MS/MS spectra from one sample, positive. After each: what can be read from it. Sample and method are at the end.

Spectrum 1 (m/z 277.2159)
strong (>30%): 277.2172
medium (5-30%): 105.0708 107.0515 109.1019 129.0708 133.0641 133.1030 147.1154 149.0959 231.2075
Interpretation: The ion is C18H29O2+. A better scan would help confirm this. Retention 379 s.

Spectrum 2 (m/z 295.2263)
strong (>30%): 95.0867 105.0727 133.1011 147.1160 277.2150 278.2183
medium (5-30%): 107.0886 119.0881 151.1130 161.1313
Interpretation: The ion is C18H31O3+. Retention 380 s.

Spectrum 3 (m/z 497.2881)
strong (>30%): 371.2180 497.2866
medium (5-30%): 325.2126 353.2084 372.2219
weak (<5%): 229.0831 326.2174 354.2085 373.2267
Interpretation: Ion formula probably C28H42NaO6+. Another ion of the same compound would help confirm this. Retention 381 s.

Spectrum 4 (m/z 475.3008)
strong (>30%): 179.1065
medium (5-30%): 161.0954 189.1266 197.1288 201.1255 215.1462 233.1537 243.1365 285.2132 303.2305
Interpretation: No confident match or formula. Retention 383 s.

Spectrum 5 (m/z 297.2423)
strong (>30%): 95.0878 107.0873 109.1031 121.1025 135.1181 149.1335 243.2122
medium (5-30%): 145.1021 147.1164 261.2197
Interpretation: The ion is C18H33O3+. Retention 390 s.
Assigned peaks: m/z 243.2122 C18H27+ (3 H2O lost) | m/z 149.1335 C11H17+ (C7H16O3 lost) | m/z 147.1164 C11H15+ (C7H18O3 lost) | m/z 145.1021 C11H13+ (C7H20O3 lost) | m/z 135.1181 C10H15+ (C8H18O3 lost) | m/z 121.1025 C9H13+ (C9H20O3 lost)

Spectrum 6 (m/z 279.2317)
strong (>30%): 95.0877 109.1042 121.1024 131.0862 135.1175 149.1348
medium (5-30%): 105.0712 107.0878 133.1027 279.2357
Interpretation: The ion is C18H31O2+. Some main peaks are unassigned, so the spectrum may be mixed. Retention 390 s.

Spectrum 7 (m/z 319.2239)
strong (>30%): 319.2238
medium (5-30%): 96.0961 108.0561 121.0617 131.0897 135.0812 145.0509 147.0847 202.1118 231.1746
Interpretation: The ion is C18H32NaO3+. Another ion of the same compound would help confirm this. Retention 391 s.

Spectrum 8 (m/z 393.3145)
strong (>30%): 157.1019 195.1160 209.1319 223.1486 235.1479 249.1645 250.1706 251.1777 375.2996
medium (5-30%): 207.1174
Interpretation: Ion formula probably C28H41O+. Retention 394 s.
Assigned peaks: m/z 249.1645 C19H21+ (C9H20O lost) | m/z 235.1479 C18H19+ (C10H22O lost) | m/z 223.1486 C17H19+ (C11H22O lost) | m/z 209.1319 C16H17+ (C12H24O lost) | m/z 207.1174 C16H15+ (C12H26O lost) | m/z 157.1019 C12H13+

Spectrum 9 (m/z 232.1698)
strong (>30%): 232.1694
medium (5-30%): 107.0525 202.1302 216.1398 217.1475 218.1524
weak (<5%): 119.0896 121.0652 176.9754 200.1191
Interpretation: Ion formula probably C15H22NO+. Retention 397 s.
Assigned peaks: m/z 232.1694 precursor | m/z 217.1475 C14H19NO+• | m/z 216.1398 C14H18NO+ (CH4 lost) | m/z 200.1191 C14H16O+• | m/z 121.0652 C8H9O+ (C7H13N lost)

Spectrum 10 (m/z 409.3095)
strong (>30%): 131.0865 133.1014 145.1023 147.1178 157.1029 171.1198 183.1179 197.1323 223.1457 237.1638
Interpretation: Ion formula probably C28H41O2+. Retention 401 s.
Assigned peaks: m/z 237.1638 C18H21+ (C10H20O2 lost) | m/z 197.1323 C15H17+ | m/z 183.1179 C14H15+ | m/z 147.1178 C11H15+ | m/z 145.1023 C11H13+ | m/z 133.1014 C10H13+ | m/z 131.0865 C10H11+

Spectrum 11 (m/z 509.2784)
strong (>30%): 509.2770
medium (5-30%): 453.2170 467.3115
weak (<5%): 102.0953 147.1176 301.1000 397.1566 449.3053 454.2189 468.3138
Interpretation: The ion is C29H43NaO4P+. Another ion of the same compound would help confirm this. Retention 406 s.

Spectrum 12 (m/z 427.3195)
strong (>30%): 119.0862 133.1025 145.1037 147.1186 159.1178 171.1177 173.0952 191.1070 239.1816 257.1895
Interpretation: The ion is C28H43O3+. Class: Steroids and steroid derivatives. Retention 407 s.
Assigned peaks: m/z 257.1895 C18H25O+ (C10H18O2 lost) | m/z 239.1816 C18H23+ (C10H20O3 lost) | m/z 191.1070 C12H15O2+ | m/z 171.1177 C13H15+ | m/z 159.1178 C12H15+ | m/z 133.1025 C10H13+ | m/z 119.0862 C9H11+

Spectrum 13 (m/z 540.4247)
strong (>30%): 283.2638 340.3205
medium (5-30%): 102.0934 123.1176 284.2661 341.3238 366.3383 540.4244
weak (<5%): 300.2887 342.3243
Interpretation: Ion C31H58NO6+, likely [M+H]+ of C31H57NO6; structure open. Class: Fatty Acyls. Retention 410 s.
Assigned peaks: m/z 540.4244 precursor | m/z 366.3383 C23H44NO2+ (C8H14O4 lost) | m/z 340.3205 C21H42NO2+ | m/z 283.2638 C18H35O2+ | m/z 123.1176 C9H15+
Structure candidates for C31H57NO6 [M+H]+, most likely first: CCCCCCCCCCCCCCCC(=O)OCCN1C(C)(C)CC(OC(=O)CCC(=O)O)CC1(C)C (in silico) 0.23 | something else 0.77

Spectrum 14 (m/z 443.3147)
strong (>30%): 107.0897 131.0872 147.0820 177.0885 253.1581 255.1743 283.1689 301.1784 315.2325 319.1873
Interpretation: Ion formula probably C28H43O4+. A better scan would help confirm this. Retention 410 s.

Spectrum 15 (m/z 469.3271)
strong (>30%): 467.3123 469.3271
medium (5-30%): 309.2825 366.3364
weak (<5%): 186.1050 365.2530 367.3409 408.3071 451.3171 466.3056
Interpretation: Ion formula probably C28H46NaO4+. A better scan would help confirm this. Retention 412 s.

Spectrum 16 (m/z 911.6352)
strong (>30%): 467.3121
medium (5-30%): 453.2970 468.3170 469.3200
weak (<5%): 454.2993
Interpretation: Ion formula probably C56H88NaO8+. Retention 413 s.
Assigned peaks: m/z 467.3121 C28H44NaO4+ | m/z 453.2970 C27H42NaO4+

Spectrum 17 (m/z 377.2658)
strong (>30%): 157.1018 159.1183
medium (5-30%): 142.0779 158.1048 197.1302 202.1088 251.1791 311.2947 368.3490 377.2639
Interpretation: Likely the lipid MG 18:2 (C21H38O4, [M+Na]+). Another ion of the same compound would help confirm this. Retention 416 s.
Assigned peaks: m/z 377.2639 precursor | m/z 159.1183 C12H15+ | m/z 157.1018 C12H13+ | m/z 142.0779 C11H10+•

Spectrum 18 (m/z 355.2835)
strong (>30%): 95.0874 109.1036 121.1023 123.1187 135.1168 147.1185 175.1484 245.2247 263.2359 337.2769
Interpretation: The ion is C21H39O4+. A better scan would help confirm this. Retention 416 s.

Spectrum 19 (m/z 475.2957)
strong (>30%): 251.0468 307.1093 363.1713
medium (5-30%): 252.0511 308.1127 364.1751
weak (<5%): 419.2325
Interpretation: Ion C28H44O4P+, likely [M+H]+ of C28H43O4P; structure open. Retention 418 s.
Assigned peaks: m/z 363.1713 C20H28O4P+ (C8H16 lost) | m/z 307.1093 C16H20O4P+ (C12H24 lost) | m/z 251.0468 C12H12O4P+
Structure candidates for C28H43O4P [M+H]+, most likely first: bis(2,4-ditert-butylphenyl) hydrogen phosphate, CC(C)(C)c1ccc(OP(=O)(O)Oc2ccc(C(C)(C)C)cc2C(C)(C)C)c(C(C)(C)C)c1 0.30 | bis(2,6-ditert-butylphenyl) hydrogen phosphate, CC(C)(C)c1cccc(C(C)(C)C)c1OP(=O)(O)Oc1c(C(C)(C)C)cccc1C(C)(C)C 0.07 | CC(C)(C)CC(C)(C)c1ccc(OP(=O)(O)Oc2ccc(C(C)(C)CC(C)(C)C)cc2)cc1 0.04 | bis(3,5-ditert-butylphenyl) hydrogen phosphate, CC(C)(C)c1cc(OP(=O)(O)Oc2cc(C(C)(C)C)cc(C(C)(C)C)c2)cc(C(C)(C)C)c1 0.03 | something else 0.56

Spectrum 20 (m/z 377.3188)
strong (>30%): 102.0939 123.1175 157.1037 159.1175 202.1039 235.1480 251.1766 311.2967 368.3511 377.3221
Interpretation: Ion formula probably C28H41+. A better scan would help confirm this. Some main peaks are unassigned, so the spectrum may be mixed. Retention 418 s.

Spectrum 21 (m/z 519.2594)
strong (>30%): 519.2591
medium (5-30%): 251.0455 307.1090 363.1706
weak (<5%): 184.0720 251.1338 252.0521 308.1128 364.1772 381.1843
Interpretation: Ion formula probably C24H40N4NaO5S+. Another ion of the same compound would help confirm this. Retention 419 s.
Assigned peaks: m/z 519.2591 precursor | m/z 184.0720 C7H10N3O3+

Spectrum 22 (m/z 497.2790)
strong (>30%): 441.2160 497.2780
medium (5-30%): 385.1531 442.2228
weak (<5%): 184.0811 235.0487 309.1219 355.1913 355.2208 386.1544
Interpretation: [M+H]+ of C24H40N4O5S; best candidate, uncertain: Cc1c(C)c(S(=O)(=O)NC(N)=NCCCC(N)C(=O)OC(C)(C)C)c(C)c2c1OC(C)(C)CC2. A better scan would help confirm this. Retention 420 s.
Assigned peaks: m/z 497.2780 precursor | m/z 441.2160 C20H33N4O5S+ (C4H8 lost) | m/z 385.1531 C16H25N4O5S+ (C8H16 lost) | m/z 355.2208 C22H31N2S+ (C2H10N2O5 lost)
Structure candidates for C24H40N4O5S [M+H]+, most likely first: Cc1c(C)c(S(=O)(=O)NC(N)=NCCCC(N)C(=O)OC(C)(C)C)c(C)c2c1OC(C)(C)CC2 0.54 | something else 0.46

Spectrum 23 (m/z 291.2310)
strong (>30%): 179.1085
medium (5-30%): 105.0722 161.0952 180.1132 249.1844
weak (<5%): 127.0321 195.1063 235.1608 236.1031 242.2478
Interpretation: Ion formula probably C19H31O2+. A better scan would help confirm this. Retention 423 s.
Assigned peaks: m/z 249.1844 C16H25O2+ (C3H6 lost) | m/z 179.1085 C11H15O2+ (C8H16 lost)
Structure candidates for C19H30O2 [M+H]+, most likely first: octyl 4-butylbenzoate, CCCCCCCCOC(=O)c1ccc(CCCC)cc1 0.08 | octyl 4-tert-butylbenzoate, CCCCCCCCOC(=O)c1ccc(C(C)(C)C)cc1 0.05 | something else 0.87

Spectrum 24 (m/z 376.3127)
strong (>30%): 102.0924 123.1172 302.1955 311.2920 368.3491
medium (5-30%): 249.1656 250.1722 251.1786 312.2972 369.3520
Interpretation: By mass alone: 123.1172 C9H15+, 102.0924 C5H12NO+. Retention 423 s.

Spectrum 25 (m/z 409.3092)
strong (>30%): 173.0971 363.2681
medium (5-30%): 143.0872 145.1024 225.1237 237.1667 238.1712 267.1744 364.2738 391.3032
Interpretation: Ion formula probably C28H41O2+. A better scan would help confirm this. Retention 426 s.
Assigned peaks: m/z 391.3032 C28H39O+ (H2O lost) | m/z 363.2681 C26H35O+ (C2H6O lost) | m/z 267.1744 C19H23O+ (C9H18O lost) | m/z 238.1712 C18H22+• | m/z 173.0971 C12H13O+ | m/z 145.1024 C11H13+

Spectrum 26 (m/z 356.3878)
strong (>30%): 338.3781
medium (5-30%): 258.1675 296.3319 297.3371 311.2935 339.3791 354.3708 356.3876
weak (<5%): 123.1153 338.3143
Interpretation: Ion C23H50NO+, likely [M+H]+ of C23H49NO; structure open. A better scan would help confirm this. Retention 428 s.
Assigned peaks: m/z 356.3876 precursor | m/z 338.3781 C23H48N+ (H2O lost) | m/z 296.3319 C20H42N+ (C3H8O lost)
Structure candidates for C23H49NO [M+H]+, most likely first: 1-(icosylamino)propan-2-ol, CCCCCCCCCCCCCCCCCCCCNCC(C)O 0.12 | 1-aminotricosan-2-ol, CCCCCCCCCCCCCCCCCCCCCC(O)CN 0.03 | something else 0.85

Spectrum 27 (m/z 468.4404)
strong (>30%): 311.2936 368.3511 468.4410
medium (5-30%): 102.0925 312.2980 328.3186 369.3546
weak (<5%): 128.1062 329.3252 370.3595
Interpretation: Tentatively CCCCCCCCCCCCCCCCCC(=O)OCCN1C(C)(C)CC(O)CC1(C)C or a related isomer (C29H57NO3, [M+H]+). Retention 435 s.
Assigned peaks: m/z 468.4410 precursor | m/z 368.3511 C23H46NO2+ (C6H12O lost) | m/z 311.2936 C20H39O2+ (C9H19NO lost) | m/z 102.0925 C5H12NO+
Structure candidates for C29H57NO3 [M+H]+, most likely first: CCCCCCCCCCCCCCCCCC(=O)OCCN1C(C)(C)CC(O)CC1(C)C 0.63 | something else 0.37

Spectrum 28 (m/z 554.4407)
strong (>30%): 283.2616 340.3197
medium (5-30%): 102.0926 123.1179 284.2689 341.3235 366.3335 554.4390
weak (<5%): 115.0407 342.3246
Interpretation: By mass alone: 123.1179 C9H15+, 102.0926 C5H12NO+. Retention 435 s.

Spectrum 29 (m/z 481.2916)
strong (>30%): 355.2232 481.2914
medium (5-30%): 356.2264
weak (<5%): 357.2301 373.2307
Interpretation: Ion C28H42NaO5+, likely [M+Na]+ of C28H42O5; structure open. A better scan would help confirm this. Retention 436 s.
Assigned peaks: m/z 481.2914 precursor | m/z 355.2232 C21H32NaO3+ (C7H10O2 lost)
Structure candidates for C28H42O5 [M+Na]+, most likely first: Chaxine B, CC(C)C(C)C=CC(C)C1CCC2C(=CC(=O)OC3(C)CCC(O)CC3=O)C(=O)CCC21C 0.29 | something else 0.71

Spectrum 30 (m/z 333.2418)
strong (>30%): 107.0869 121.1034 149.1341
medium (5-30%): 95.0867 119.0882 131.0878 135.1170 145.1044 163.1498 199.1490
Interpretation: Ion C21H33O3+, likely [M+H]+ of C21H32O3; structure open. Retention 440 s.
Assigned peaks: m/z 199.1490 C15H19+ (C6H14O3 lost) | m/z 163.1498 C12H19+ (C9H14O3 lost) | m/z 149.1341 C11H17+ (C10H16O3 lost) | m/z 135.1170 C10H15+ (C11H18O3 lost) | m/z 107.0869 C8H11+ | m/z 95.0867 C7H11+
Structure candidates for C21H32O3 [M+H]+, most likely first: Demethylincisterol A3, CC(C)C(C)C=CC(C)C1CCC2C3=CC(=O)OC3(O)CCC21C 0.24 | Camphosterol A, CC(C=CC(C)C1CCC2C3=CC(=O)OC3CCC21C)C(C)CO 0.05 | something else 0.71

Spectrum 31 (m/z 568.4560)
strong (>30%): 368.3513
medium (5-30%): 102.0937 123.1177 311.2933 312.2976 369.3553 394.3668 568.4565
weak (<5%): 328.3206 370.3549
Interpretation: Ion C33H62NO6+, likely [M+H]+ of C33H61NO6; structure open. A better scan would help confirm this. Retention 441 s.
Assigned peaks: m/z 568.4565 precursor | m/z 394.3668 C25H48NO2+ (C8H14O4 lost) | m/z 368.3513 C23H46NO2+ | m/z 123.1177 C9H15+
Structure candidates for C33H61NO6 [M+H]+, most likely first: CCCCCCCCCCCCCCCCCC(=O)OCCN1C(C)(C)CC(OC(=O)CCC(=O)O)CC1(C)C (in silico) 0.18 | something else 0.82

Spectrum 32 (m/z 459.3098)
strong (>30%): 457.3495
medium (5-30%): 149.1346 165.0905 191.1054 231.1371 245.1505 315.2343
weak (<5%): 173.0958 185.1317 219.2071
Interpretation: The ion is C28H43O5+. A better scan would help confirm this. Some main peaks are unassigned, so the spectrum may be mixed. Retention 442 s.

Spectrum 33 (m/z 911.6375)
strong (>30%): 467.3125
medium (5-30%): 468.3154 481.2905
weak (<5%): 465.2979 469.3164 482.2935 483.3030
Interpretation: Ion formula probably C56H88NaO8+. Retention 442 s.
Assigned peaks: m/z 467.3125 C28H44NaO4+ | m/z 465.2979 C28H42NaO4+

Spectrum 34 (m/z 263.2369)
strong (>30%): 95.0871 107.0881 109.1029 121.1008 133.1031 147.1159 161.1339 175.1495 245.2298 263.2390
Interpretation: The ion is C18H31O+. A better scan would help confirm this. Some main peaks are unassigned, so the spectrum may be mixed. Retention 444 s.

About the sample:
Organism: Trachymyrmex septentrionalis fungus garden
Acquired on: maXis
Sample: extract: dichloromethane:methanol 2:1; method: C18 reversed phase, ESI positive, maXis Q-TOF; material: fungus garden
Title: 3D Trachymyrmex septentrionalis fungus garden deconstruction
